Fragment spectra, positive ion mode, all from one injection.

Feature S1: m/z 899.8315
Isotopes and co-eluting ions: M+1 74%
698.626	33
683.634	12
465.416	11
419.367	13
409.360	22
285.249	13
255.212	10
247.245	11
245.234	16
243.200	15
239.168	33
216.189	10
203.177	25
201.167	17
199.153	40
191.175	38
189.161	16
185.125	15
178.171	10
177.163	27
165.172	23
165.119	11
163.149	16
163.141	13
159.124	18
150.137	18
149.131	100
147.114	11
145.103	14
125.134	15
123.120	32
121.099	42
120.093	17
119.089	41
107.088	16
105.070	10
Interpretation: Best ion formula, uncertain: C61H107N2O2+. Another ion of the same compound would help confirm this. RT 9.9 min. Collision energy 20.

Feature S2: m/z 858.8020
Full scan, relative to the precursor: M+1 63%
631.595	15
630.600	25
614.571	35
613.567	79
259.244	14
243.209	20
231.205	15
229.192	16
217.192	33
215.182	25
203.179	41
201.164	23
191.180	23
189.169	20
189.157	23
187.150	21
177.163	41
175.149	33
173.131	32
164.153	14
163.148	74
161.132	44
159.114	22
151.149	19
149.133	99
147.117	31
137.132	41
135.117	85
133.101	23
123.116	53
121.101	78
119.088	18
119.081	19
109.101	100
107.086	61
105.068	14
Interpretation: Best ion formula, uncertain: C59H104NO2+. This scan alone may not settle the call. Confidence 0.72. RT 9.9 min. Collision energy 20.

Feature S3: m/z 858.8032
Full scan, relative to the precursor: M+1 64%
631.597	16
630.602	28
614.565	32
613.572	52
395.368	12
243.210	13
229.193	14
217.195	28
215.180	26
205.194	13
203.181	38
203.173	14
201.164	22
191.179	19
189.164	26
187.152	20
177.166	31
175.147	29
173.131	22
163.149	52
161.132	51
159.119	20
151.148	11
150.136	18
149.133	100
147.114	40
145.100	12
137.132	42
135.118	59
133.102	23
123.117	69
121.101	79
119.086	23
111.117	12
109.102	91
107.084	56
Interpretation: Best ion formula, uncertain: C59H104NO2+. This scan alone may not settle the call. Confidence 0.72. RT 9.9 min. Collision energy 20.

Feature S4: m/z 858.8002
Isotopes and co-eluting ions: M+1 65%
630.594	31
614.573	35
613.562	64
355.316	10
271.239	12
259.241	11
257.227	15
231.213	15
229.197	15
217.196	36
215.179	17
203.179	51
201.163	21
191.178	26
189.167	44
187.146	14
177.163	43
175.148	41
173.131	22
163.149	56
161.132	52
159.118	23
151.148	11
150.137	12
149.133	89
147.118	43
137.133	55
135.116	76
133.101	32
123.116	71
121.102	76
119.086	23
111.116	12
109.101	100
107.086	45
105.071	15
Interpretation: Best ion formula, uncertain: C59H104NO2+. This scan alone may not settle the call. Confidence 0.72. RT 9.9 min. Collision energy 20.

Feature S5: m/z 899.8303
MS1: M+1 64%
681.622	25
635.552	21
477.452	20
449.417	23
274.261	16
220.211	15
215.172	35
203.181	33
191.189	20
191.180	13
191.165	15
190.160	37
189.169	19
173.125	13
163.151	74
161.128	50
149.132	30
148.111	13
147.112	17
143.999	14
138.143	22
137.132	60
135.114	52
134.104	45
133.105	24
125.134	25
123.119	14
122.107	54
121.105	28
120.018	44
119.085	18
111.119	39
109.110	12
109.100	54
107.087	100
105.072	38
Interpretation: Best ion formula, uncertain: C61H107N2O2+. Another ion of the same compound would help confirm this. RT 9.9 min. Collision energy 20.

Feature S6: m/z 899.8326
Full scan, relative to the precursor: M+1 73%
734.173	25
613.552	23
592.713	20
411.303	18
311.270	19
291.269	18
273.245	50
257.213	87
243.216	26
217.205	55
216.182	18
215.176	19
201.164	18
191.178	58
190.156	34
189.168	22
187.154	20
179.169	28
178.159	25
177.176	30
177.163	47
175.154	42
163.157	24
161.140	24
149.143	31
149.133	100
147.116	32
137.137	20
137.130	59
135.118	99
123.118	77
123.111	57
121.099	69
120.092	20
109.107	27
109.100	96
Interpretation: Best ion formula, uncertain: C61H107N2O2+. Another ion of the same compound would help confirm this. Confidence 0.62. RT 9.9 min. Collision energy 20.

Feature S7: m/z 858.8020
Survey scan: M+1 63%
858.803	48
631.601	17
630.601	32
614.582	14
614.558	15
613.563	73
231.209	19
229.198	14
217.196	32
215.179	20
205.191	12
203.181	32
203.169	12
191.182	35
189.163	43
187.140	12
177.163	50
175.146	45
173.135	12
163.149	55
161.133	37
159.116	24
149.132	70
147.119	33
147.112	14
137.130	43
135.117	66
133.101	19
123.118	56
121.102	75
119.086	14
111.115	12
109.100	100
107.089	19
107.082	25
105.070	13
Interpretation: Best ion formula, uncertain: C59H104NO2+. This scan alone may not settle the call. Confidence 0.72. RT 9.9 min. Collision energy 20.

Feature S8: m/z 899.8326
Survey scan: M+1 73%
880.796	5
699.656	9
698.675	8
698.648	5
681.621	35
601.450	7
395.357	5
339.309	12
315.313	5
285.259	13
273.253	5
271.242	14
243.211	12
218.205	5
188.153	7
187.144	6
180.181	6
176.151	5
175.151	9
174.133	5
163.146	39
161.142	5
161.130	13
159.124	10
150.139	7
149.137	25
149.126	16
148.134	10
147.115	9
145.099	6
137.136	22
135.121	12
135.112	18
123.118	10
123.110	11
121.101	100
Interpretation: Best ion formula, uncertain: C61H107N2O2+. Another ion of the same compound would help confirm this. Confidence 0.61. RT 9.9 min. Collision energy 20.

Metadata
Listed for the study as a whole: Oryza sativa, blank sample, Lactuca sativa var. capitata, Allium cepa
Instrument: Waters Xevo G2 Q-Tof
This injection: cultivar: Kujou futonegi; tissue: leaf, stem; growth med: soil (promix and vermiculite); organism: Allium fistulosum
Title: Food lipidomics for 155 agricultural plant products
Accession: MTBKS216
